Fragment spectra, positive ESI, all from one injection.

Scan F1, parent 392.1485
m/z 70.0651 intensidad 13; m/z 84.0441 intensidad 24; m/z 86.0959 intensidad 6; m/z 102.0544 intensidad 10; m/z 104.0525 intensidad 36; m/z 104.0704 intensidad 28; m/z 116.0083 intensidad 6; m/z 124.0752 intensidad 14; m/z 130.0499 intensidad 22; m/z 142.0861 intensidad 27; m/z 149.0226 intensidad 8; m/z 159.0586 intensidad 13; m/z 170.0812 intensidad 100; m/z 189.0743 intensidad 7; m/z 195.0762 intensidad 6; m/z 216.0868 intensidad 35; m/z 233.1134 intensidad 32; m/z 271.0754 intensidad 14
C15H26N3O7S+; most likely C15H25N3O7S as [M+H]+. No structure assigned. A better scan would help confirm this. (p = 0.89). Retention 187 s.
Chance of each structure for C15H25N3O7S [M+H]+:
- 0.13 CSCCC(NC(=O)CCC(NC(=O)C(C)NC(C)=O)C(=O)O)C(=O)O (in silico)
- 0.87 not listed
Fragment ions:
- 233.1134 = C9H17N2O5+
- 216.0868 = C9H14NO5+
- 195.0762 = C9H11N2O3+
- 170.0812 = C8H12NO3+
- 159.0586 = C6H11N2OS+
- 149.0226 = C8H5O3+
- 142.0861 = C7H12NO2+
- 130.0499 = C5H8NO3+
- 124.0752 = C7H10NO+
- 104.0704 = C4H10NO2+
- 104.0525 = C4H10NS+
- 102.0544 = C4H8NO2+
- 86.0959 = C5H12N+
- 84.0441 = C4H6NO+
- 70.0651 = C4H8N+

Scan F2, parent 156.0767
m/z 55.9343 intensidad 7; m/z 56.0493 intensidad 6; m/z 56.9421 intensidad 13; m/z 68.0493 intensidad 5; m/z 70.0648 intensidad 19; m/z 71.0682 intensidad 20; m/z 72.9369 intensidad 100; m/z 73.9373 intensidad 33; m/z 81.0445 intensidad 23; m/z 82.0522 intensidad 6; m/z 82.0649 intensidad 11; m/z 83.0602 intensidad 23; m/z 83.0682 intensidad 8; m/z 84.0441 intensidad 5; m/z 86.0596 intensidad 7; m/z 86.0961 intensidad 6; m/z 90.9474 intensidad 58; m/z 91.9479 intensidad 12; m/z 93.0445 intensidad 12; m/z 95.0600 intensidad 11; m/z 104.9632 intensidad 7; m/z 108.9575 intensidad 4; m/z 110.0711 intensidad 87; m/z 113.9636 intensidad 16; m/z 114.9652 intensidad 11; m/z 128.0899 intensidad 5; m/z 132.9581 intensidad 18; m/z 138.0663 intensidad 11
Ion formula C6H10N3O2+; adduct and structure open. Some main peaks are unassigned, so the spectrum may be mixed. Retention 142 s.

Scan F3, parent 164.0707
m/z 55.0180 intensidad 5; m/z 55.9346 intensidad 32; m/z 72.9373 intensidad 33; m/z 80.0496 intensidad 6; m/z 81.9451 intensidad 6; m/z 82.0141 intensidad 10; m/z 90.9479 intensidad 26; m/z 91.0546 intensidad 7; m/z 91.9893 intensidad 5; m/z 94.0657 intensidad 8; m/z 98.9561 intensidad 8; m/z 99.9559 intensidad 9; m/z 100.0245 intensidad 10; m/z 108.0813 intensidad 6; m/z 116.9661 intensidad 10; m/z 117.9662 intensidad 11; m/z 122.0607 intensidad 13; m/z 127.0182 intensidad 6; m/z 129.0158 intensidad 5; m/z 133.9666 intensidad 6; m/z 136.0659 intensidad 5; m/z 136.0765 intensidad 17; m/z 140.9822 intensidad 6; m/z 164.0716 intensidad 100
Ion formula C9H10NO2+; adduct and structure open. A better scan would help confirm this. Retention 135 s.

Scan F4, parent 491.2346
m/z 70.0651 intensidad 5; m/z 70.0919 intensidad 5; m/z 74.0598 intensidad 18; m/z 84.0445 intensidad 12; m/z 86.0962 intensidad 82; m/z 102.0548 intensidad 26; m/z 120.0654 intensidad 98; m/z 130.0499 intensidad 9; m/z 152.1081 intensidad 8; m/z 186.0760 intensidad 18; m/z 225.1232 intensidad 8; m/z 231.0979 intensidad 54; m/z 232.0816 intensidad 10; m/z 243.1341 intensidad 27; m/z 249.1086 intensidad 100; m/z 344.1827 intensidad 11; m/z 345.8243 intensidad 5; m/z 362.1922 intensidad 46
C20H35N4O10+; most likely C20H34N4O10 as [M+H]+. No structure assigned. (p = 0.79). Retention 139 s.
Fragment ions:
- 362.1922 = C15H28N3O7+
- 249.1086 = C9H17N2O6+
- 243.1341 = C11H19N2O4+
- 232.0816 = C9H14NO6+
- 231.0979 = C9H15N2O5+
- 225.1232 = C11H17N2O3+
- 186.0760 = C8H12NO4+
- 130.0499 = C5H8NO3+
- 120.0654 = C4H10NO3+
- 102.0548 = C4H8NO2+
- 86.0962 = C5H12N+
- 84.0445 = C4H6NO+
- 74.0598 = C3H8NO+
- 70.0651 = C4H8N+

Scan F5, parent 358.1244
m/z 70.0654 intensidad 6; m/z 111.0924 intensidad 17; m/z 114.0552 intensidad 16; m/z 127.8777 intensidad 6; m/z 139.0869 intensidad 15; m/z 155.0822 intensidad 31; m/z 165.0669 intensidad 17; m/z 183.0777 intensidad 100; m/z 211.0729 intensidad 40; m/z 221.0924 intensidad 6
Tentative composition C14H20N3O8+. Another ion of the same compound would help confirm this. Retention 89 s.

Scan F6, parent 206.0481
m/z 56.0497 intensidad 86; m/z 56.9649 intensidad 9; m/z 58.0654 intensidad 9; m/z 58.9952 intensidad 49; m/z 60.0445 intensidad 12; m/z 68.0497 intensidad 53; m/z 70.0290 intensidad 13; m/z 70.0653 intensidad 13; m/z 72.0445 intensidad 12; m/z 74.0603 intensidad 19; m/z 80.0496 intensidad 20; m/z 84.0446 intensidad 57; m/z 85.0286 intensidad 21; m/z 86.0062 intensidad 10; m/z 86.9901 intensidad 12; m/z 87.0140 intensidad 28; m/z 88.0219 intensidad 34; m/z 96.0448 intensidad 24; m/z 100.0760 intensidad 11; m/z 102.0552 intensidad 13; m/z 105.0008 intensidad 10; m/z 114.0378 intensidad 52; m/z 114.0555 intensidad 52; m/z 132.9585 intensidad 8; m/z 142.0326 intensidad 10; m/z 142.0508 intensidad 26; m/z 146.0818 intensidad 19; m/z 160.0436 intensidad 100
C7H12NO4S+; most likely C7H11NO4S as [M+H]+. No structure assigned. Class: Carboxylic acids and derivatives. (p = 0.87). Retention 67 s.
Fragment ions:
- 146.0818 = C6H12NO3+ loss of COS
- 142.0326 = C6H8NOS+ loss of CH2O2 + H2O
- 132.9585 = C3HO4S+ loss of C4H11N
- 114.0555 = C5H8NO2+ loss of C2H4O2S
- 114.0378 = C5H8NS+ loss of C2H4O4
- 105.0008 = C3H5O2S+
- 102.0552 = C4H8NO2+
- 100.0760 = C5H10NO+
- 96.0448 = C5H6NO+
- 88.0219 = C3H6NS+
- 86.9901 = C3H3OS+
- 86.0062 = C3H4NS+
- 85.0286 = C4H5O2+
- 84.0446 = C4H6NO+
- 80.0496 = C5H6N+
- 74.0603 = C3H8NO+
- 72.0445 = C3H6NO+
- 70.0653 = C4H8N+
- 70.0290 = C3H4NO+
- 68.0497 = C4H6N+
- 60.0445 = C2H6NO+
- 58.9952 = C2H3S+
- 58.0654 = C3H8N+
- 56.0497 = C3H6N+

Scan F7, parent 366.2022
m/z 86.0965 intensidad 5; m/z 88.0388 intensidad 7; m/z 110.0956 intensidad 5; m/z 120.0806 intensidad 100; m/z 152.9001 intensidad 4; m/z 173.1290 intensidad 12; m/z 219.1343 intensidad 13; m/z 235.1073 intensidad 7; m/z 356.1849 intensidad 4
C18H28N3O5+; most likely C18H27N3O5 as [M+H]+. No structure assigned. (p = 0.71). Retention 140 s.
Chance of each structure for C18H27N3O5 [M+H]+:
- 0.20 Phe-Thr-Val, CC(C)C(NC(=O)C(NC(=O)C(N)Cc1ccccc1)C(C)O)C(=O)O
- 0.10 Phe-Ile-Ser, CCC(C)C(NC(=O)C(N)Cc1ccccc1)C(=O)NC(CO)C(=O)O
- 0.07 Phe-Ser-Ile, CCC(C)C(NC(=O)C(CO)NC(=O)C(N)Cc1ccccc1)C(=O)O
- 0.07 Phe-Leu-Ser, CC(C)CC(NC(=O)C(N)Cc1ccccc1)C(=O)NC(CO)C(=O)O
- 0.05 Ser-Phe-Leu, CC(C)CC(NC(=O)C(Cc1ccccc1)NC(=O)C(N)CO)C(=O)O
- 0.51 not listed
Fragment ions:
- 235.1073 = C12H15N2O3+
- 219.1343 = C9H19N2O4+
- 173.1290 = C8H17N2O2+
- 120.0806 = C8H10N+
- 110.0956 = C7H12N+
- 88.0388 = C3H6NO2+
- 86.0965 = C5H12N+

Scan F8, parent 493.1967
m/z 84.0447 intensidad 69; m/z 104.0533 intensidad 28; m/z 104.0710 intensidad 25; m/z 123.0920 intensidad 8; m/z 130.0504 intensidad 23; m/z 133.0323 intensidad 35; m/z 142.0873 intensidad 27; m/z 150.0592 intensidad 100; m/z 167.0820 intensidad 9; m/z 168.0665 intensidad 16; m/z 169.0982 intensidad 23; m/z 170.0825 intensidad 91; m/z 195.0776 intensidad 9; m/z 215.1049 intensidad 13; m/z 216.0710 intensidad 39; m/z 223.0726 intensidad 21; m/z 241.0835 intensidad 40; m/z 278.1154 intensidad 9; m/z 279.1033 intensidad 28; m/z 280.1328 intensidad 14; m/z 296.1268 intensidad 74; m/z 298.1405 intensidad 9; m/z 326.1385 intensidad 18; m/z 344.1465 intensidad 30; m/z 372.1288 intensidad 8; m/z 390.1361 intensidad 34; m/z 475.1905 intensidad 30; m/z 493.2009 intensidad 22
C19H33N4O9S+; most likely C19H32N4O9S as [M+H]+. No structure assigned. Class: Carboxylic acids and derivatives. (p = 0.93). Retention 170 s.
Fragment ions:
- 493.2009 = precursor
- 390.1361 = C18H22N4O4S+•
- 372.1288 = C16H22NO9+
- 279.1033 = C13H17N3O2S+•
- 278.1154 = C10H20N3O4S+
- 241.0835 = C13H11N3O2+•
- 223.0726 = C13H9N3O+•
- 216.0710 = C5H14NO8+
- 215.1049 = C12H13N3O+•
- 167.0820 = C8H11N2O2+
- 133.0323 = C5H9O2S+
- 130.0504 = C5H8NO3+
- 123.0920 = C7H11N2+
- 104.0710 = C4H10NO2+
- 104.0533 = C4H10NS+
- 84.0447 = C4H6NO+

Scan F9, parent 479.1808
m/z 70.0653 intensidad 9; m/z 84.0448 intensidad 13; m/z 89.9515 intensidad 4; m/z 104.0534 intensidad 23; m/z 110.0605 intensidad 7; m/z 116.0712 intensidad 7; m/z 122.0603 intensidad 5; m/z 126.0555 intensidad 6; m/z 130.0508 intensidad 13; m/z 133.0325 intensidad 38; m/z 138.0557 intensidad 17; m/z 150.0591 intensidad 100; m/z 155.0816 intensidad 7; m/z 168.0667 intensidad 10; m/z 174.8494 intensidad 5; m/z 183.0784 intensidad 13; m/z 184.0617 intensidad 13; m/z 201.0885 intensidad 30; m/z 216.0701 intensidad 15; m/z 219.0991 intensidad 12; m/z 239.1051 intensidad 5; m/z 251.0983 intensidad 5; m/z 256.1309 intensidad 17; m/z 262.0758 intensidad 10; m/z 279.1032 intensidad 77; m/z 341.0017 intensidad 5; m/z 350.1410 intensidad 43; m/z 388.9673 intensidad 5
C18H31N4O9S+; most likely C18H30N4O9S as [M+H]+. No structure assigned. Class: Carboxylic acids and derivatives. (p = 0.98). Retention 127 s.
Chance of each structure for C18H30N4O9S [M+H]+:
- 0.12 CSCCC(NC(=O)CCC(NC(=O)C(C)NC(=O)CCC(N)C(=O)O)C(=O)O)C(=O)O (in silico)
- 0.03 CSCCC(NC(=O)CCC(NC(=O)CCC(NC(=O)C(C)N)C(=O)O)C(=O)O)C(=O)O (in silico)
- 0.85 not listed
Fragment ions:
- 350.1410 = C16H22N4O3S+•
- 279.1032 = C13H17N3O2S+•
- 251.0983 = C7H15N4O6+
- 239.1051 = C8H19N2O4S+
- 219.0991 = C11H13N3O2+•
- 216.0701 = C5H14NO8+
- 201.0885 = C11H11N3O+•
- 183.0784 = C11H9N3+•
- 155.0816 = C7H11N2O2+
- 138.0557 = C7H8NO2+
- 133.0325 = C5H9O2S+
- 126.0555 = C6H8NO2+
- 122.0603 = C7H8NO+
- 116.0712 = C5H10NO2+
- 110.0605 = C6H8NO+
- 104.0534 = C4H10NS+
- 84.0448 = C4H6NO+
- 70.0653 = C4H8N+

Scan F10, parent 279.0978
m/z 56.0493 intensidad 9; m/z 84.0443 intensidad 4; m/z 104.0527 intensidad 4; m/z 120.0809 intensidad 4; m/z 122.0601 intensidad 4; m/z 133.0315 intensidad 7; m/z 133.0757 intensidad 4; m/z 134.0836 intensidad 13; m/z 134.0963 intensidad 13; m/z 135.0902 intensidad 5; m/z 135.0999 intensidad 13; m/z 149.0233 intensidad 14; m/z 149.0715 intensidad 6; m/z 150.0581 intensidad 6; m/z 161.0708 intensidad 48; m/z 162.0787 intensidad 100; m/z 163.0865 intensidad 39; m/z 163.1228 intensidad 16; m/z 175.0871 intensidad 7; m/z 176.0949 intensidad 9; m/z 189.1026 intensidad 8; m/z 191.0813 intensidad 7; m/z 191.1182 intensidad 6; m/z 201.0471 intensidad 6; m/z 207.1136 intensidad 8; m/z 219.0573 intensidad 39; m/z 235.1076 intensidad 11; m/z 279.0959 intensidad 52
Tentative composition C13H15N2O5+. (p = 0.78). Retention 164 s.
Fragment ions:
- 279.0959 = precursor
- 235.1076 = C12H15N2O3+ loss of CO2
- 191.1182 = C11H15N2O+ loss of C2O4
- 191.0813 = C10H11N2O2+ loss of C3H4O3
- 189.1026 = C11H13N2O+ loss of C2H2O4
- 175.0871 = C10H11N2O+
- 163.1228 = C10H15N2+
- 163.0865 = C9H11N2O+
- 162.0787 = C9H10N2O+•
- 161.0708 = C9H9N2O+
- 149.0715 = C8H9N2O+
- 149.0233 = C8H5O3+
- 134.0963 = C9H12N+
- 134.0836 = C8H10N2+•
- 56.0493 = C3H6N+

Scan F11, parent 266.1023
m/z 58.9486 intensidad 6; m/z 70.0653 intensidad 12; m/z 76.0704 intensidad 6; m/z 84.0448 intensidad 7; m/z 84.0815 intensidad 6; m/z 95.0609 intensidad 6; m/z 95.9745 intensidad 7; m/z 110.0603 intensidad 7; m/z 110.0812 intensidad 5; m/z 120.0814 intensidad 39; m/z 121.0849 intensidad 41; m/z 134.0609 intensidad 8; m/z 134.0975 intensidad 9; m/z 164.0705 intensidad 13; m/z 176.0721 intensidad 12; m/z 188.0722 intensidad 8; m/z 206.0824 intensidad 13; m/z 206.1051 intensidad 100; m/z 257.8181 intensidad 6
Tentative composition C13H16NO5+. A better scan would help confirm this. Retention 165 s.

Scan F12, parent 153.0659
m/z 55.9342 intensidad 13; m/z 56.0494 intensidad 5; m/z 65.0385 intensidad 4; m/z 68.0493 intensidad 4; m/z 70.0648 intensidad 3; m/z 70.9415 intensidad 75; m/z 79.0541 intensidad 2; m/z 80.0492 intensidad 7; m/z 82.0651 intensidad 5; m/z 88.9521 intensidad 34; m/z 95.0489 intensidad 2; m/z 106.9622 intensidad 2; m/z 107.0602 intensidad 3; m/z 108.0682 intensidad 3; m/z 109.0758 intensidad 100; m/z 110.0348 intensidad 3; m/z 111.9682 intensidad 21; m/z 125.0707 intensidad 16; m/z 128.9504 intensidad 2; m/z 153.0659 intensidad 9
C7H9N2O2+; most likely C7H8N2O2 as [M+H]+. No structure assigned. Some main peaks are unassigned, so the spectrum may be mixed. Retention 133 s.

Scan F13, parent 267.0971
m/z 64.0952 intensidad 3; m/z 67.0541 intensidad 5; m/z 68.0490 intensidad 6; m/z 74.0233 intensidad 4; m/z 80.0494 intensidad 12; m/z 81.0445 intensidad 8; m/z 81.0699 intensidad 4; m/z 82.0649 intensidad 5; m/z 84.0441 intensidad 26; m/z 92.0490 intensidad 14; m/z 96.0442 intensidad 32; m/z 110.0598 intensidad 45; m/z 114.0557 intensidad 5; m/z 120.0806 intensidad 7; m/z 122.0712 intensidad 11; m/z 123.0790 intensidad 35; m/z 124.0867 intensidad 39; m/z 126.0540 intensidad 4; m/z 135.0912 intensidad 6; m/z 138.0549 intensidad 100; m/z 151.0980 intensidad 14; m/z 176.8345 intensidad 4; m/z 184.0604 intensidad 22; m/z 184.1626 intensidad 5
Mass differences fit C5H7NO3 to 138.0549. Low-mass fragments fit 151.0980 C7H11N4+, 138.0549 C7H8NO2+, 135.0912 C8H11N2+, 124.0867 C6H10N3+, 122.0712 C6H8N3+, 120.0806 C8H10N+, 110.0598 C6H8NO+, 96.0442 C5H6NO+, 92.0490 C6H6N+, 84.0441 C4H6NO+, 82.0649 C5H8N+, 81.0445 C4H5N2+, 80.0494 C5H6N+, 68.0490 C4H6N+, 67.0541 C5H7+. No confident formula. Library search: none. Retention 111 s.

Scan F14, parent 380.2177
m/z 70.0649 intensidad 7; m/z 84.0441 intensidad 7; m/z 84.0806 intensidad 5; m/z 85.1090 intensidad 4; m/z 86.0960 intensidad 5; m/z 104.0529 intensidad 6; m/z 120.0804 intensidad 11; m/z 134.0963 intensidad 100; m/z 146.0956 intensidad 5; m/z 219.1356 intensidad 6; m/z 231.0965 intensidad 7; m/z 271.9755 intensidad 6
Tentative composition C19H30N3O5+. Another ion of the same compound would help confirm this. (p = 0.78). Retention 139 s.
Fragment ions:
- 231.0965 = C9H15N2O5+
- 146.0956 = C10H12N+
- 134.0963 = C9H12N+
- 120.0804 = C8H10N+
- 86.0960 = C5H12N+
- 84.0806 = C5H10N+
- 84.0441 = C4H6NO+
- 70.0649 = C4H8N+

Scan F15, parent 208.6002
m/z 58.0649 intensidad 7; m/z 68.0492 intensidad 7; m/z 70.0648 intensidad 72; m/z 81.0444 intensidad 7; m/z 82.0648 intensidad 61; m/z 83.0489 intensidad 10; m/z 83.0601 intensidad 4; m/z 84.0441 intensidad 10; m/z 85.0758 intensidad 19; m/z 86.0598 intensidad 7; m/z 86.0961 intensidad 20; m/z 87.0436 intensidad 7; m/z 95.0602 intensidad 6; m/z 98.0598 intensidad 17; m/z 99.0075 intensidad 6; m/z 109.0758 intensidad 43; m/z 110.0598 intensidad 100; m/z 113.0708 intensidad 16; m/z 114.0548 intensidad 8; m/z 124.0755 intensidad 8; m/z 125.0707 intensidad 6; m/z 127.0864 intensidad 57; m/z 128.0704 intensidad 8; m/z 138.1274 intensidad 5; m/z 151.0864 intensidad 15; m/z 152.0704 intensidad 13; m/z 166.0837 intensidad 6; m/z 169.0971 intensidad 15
No confident formula. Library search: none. Retention 66 s.

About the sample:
Source: Amycolatopsis japonicum
Mass spectrometer: Orbitrap ID-X
Preparation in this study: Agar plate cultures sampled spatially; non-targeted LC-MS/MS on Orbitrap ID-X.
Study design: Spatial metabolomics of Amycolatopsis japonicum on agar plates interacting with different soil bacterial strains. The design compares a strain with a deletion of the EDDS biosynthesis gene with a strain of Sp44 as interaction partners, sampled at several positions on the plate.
Setting: agar plate
Title: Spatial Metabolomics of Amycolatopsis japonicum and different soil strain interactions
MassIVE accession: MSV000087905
